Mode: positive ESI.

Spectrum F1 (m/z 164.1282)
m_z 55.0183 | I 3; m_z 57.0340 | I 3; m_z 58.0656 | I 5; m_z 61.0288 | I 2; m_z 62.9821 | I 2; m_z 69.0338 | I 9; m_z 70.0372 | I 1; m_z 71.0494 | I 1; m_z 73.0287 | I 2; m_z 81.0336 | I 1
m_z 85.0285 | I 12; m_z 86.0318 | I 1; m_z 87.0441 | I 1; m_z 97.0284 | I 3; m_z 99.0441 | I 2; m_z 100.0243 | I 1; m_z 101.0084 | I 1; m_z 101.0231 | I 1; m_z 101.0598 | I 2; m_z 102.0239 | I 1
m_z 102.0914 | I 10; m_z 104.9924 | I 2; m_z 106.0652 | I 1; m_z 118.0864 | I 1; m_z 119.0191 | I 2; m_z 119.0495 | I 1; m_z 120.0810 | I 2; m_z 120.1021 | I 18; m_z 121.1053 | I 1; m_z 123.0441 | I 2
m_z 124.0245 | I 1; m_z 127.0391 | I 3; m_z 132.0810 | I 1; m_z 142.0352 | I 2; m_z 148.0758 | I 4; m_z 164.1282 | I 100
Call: C7H18NO3+; most likely C7H17NO3 as [M+H]+. No structure assigned. Elutes at 0.2 min.

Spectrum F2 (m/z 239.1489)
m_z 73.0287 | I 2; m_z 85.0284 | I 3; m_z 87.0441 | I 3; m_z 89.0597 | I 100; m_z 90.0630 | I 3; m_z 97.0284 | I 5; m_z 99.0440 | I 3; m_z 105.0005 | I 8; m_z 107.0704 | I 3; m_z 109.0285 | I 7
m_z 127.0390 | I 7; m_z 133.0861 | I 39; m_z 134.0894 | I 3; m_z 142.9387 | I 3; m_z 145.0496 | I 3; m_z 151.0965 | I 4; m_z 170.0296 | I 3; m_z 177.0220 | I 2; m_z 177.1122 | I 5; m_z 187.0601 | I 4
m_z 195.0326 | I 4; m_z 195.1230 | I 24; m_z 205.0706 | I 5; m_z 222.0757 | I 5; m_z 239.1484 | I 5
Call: [M+H]+ of C10H22O6; a weak lead is pentaethylene glycol, OCCOCCOCCOCCOCCO or something close to it. Elutes at 0.3 min.
Ranked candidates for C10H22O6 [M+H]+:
  pentaethylene glycol, OCCOCCOCCOCCOCCO: 0.43
  none of these: 0.57

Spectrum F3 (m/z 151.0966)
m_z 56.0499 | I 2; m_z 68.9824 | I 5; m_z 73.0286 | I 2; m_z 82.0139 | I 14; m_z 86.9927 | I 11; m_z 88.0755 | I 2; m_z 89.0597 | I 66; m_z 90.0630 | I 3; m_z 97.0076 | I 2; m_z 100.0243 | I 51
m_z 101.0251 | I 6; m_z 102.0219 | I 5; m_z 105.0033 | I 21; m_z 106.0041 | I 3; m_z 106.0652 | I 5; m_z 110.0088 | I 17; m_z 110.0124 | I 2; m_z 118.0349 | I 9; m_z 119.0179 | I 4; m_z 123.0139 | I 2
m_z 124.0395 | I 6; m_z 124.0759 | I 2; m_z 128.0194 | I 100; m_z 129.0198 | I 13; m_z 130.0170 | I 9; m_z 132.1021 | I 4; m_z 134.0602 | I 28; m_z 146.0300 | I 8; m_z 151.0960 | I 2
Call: Composition C6H15O4+; not identified further. Some main peaks are unassigned, so the spectrum may be mixed. Elutes at 0.3 min.

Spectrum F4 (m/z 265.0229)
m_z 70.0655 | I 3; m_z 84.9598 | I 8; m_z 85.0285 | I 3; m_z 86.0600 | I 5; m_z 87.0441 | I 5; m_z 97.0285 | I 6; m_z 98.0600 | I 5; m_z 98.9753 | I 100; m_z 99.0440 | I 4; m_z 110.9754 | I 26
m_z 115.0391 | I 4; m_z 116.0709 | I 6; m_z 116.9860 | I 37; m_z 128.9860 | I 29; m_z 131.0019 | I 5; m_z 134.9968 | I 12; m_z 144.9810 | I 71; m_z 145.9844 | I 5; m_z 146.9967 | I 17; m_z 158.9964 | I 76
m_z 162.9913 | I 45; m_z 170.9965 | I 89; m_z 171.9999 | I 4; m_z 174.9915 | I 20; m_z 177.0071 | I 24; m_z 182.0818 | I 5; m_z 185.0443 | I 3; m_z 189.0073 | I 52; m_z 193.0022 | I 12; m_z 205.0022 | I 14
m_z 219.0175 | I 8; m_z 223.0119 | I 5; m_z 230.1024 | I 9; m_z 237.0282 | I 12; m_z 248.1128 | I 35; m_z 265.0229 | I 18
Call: Reads as calcium adduct ion (CaC7H13O8+). Elutes at 0.3 min.

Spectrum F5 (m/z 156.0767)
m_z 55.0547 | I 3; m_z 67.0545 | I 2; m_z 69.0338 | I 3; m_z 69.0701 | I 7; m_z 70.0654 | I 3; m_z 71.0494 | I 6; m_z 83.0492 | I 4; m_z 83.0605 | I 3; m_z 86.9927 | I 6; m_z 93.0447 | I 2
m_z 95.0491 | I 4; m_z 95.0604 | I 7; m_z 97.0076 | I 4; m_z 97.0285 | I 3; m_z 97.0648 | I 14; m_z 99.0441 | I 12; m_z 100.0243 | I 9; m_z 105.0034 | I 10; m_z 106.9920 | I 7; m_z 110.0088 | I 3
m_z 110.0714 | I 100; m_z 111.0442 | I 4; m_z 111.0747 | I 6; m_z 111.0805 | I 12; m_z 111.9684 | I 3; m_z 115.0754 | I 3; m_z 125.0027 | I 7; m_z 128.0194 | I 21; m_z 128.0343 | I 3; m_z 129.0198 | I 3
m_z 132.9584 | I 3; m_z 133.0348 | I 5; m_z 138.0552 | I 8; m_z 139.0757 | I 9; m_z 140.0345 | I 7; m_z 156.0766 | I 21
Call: Losses from the precursor: CH2O2 to 110.0714. [M+H]+ of C6H9N3O2; a weak lead is histidine, NC(Cc1c[nH]cn1)C(=O)O or something close to it. Elutes at 0.3 min.
Ranked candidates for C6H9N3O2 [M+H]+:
  histidine, NC(Cc1c[nH]cn1)C(=O)O: 0.34
  none of these: 0.66

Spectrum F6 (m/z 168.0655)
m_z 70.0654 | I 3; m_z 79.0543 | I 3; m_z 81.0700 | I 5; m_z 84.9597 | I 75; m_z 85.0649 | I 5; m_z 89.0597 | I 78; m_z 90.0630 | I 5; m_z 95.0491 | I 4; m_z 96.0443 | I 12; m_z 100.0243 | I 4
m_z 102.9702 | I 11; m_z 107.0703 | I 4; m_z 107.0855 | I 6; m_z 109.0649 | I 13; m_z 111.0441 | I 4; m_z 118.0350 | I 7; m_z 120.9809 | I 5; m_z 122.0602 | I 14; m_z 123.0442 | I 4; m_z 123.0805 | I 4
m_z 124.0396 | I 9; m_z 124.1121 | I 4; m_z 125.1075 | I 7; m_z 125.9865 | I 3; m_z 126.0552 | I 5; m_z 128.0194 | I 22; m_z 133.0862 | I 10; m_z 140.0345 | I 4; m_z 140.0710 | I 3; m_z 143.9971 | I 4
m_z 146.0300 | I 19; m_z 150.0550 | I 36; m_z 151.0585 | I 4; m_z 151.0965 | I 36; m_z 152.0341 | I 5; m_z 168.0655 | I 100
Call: Losses from the precursor: H2O to 150.0550, CH2O2 to 122.0602. Ion formula probably C8H10NO3+. Elutes at 0.3 min.

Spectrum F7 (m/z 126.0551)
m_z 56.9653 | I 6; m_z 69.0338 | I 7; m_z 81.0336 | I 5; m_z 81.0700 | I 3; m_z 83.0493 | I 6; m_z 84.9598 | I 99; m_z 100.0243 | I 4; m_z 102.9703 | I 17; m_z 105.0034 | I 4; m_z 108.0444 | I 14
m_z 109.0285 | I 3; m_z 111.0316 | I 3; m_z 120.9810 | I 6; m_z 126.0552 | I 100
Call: Losses from the precursor: H2O to 108.0444. Composition C6H8NO2+; not identified further. This scan alone may not settle the call. Some main peaks are unassigned, so the spectrum may be mixed. Elutes at 0.3 min.

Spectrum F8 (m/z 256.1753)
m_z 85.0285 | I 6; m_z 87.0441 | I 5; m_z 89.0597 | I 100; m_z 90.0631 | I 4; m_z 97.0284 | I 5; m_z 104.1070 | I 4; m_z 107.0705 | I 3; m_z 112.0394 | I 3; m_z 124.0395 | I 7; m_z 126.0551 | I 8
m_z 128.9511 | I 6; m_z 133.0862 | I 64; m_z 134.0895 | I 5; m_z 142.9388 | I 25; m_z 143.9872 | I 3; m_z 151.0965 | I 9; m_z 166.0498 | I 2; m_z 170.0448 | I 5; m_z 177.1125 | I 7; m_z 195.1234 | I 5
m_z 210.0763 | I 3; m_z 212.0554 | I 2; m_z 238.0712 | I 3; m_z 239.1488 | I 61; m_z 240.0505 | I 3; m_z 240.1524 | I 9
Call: Losses from the precursor: NH3 to 239.1488. [M+NH4]+ of C10H22O6, probably pentaethylene glycol, OCCOCCOCCOCCOCCO. Elutes at 0.3 min.
Ranked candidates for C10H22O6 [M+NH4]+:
  pentaethylene glycol, OCCOCCOCCOCCOCCO: 0.87
  none of these: 0.13

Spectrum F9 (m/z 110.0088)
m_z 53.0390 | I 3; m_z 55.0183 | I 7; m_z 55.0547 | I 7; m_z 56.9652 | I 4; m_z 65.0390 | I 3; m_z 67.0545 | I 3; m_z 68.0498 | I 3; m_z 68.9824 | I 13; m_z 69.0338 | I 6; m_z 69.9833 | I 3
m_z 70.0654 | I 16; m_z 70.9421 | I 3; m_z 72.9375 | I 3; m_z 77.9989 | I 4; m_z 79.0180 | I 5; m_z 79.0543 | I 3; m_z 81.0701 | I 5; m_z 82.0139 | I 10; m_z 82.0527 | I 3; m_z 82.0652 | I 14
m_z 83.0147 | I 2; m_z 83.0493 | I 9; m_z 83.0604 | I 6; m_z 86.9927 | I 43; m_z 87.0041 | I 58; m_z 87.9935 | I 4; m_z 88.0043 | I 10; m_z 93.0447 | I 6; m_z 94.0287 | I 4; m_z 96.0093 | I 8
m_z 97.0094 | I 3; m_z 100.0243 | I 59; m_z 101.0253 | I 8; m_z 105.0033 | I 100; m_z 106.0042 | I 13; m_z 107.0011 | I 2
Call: Reads as magnesium adduct ion (MgC3H4NO2+). Elutes at 0.3 min.

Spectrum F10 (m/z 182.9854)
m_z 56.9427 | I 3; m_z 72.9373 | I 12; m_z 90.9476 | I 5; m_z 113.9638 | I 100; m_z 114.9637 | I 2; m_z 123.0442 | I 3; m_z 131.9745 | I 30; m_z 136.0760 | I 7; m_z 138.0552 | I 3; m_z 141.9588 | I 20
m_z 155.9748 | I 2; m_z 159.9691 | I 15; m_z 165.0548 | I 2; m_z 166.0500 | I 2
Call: Reads as inorganic or metal-containing ion. Elutes at 0.3 min.

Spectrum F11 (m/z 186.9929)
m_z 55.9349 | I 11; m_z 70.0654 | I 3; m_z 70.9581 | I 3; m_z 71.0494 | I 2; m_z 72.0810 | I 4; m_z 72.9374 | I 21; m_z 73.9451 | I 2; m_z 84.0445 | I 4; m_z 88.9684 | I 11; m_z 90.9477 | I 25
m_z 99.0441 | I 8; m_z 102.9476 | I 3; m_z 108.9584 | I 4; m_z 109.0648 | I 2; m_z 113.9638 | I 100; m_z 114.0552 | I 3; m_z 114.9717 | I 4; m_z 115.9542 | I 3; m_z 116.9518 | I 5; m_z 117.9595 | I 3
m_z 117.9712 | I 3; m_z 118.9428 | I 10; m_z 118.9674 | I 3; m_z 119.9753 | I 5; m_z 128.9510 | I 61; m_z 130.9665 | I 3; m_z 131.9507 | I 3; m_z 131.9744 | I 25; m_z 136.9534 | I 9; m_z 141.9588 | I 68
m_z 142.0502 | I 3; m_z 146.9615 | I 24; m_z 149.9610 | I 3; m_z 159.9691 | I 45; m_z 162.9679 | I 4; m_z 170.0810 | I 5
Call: Reads as inorganic or metal-containing ion. Elutes at 0.3 min.

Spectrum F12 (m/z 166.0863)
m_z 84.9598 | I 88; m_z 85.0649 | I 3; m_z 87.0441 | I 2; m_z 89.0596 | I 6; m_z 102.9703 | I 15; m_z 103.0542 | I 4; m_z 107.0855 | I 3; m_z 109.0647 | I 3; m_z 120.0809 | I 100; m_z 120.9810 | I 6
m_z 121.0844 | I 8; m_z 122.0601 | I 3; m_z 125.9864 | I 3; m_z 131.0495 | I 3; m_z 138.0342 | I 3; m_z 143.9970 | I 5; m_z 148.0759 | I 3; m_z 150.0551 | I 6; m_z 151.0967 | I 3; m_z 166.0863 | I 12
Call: Losses from the precursor: CH2O2 to 120.0809. [M+H]+ of C9H11NO2, probably Phenylalanine, NC(Cc1ccccc1)C(=O)O. Elutes at 0.3 min.

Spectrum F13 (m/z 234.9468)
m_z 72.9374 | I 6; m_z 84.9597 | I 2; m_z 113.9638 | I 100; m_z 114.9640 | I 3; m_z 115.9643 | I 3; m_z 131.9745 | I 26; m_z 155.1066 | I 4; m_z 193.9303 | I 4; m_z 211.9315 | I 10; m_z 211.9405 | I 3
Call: Reads as inorganic or metal-containing ion. Elutes at 0.3 min.

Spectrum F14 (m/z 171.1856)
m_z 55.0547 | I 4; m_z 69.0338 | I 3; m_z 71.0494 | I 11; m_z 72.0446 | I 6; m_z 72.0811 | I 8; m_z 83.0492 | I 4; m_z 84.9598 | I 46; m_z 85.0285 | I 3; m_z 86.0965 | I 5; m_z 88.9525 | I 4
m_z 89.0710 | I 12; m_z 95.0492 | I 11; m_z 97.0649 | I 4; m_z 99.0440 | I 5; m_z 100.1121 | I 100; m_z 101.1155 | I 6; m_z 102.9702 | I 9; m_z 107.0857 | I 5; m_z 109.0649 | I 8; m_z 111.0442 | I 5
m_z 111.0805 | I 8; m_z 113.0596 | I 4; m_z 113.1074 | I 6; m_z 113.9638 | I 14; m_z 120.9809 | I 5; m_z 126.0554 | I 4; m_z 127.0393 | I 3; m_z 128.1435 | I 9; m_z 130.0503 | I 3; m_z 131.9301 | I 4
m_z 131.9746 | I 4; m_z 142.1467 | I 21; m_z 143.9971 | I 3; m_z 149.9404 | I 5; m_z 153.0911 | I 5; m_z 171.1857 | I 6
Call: C10H23N2+; most likely C10H22N2 as [M+H]+. No structure assigned. Elutes at 0.3 min.

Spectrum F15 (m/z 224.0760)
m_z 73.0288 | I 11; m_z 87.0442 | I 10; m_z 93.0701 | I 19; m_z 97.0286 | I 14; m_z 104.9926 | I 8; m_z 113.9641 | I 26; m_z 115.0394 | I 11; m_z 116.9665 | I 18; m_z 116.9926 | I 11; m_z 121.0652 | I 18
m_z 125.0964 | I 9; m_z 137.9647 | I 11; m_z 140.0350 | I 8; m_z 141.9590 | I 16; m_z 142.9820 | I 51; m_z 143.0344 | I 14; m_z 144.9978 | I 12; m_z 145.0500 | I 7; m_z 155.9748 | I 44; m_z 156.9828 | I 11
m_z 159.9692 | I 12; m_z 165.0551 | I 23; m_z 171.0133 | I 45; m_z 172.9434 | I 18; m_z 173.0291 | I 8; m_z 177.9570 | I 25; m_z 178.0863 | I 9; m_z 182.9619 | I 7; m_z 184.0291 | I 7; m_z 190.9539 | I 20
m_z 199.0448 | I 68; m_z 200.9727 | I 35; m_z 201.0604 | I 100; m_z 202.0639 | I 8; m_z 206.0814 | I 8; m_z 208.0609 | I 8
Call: By mass alone: 145.0500 C6H9O4+, 125.0964 C8H13O+, 121.0652 C8H9O+, 115.0394 C5H7O3+, 97.0286 C5H5O2+, 93.0701 C7H9+, 87.0442 C4H7O2+, 73.0288 C3H5O2+. No confident formula. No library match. Elutes at 0.4 min.

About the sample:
Organism or sample type: Homo sapiens
Acquired on: Q Exactive
Study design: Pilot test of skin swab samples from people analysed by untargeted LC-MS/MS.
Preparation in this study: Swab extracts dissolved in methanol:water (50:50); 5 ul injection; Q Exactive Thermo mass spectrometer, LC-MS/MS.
Method: Q Exactive, LC-MS/MS
Material: skin swab
Extract: methanol:water (50:50)
Data set: CMI Loreal pilot swab samples test
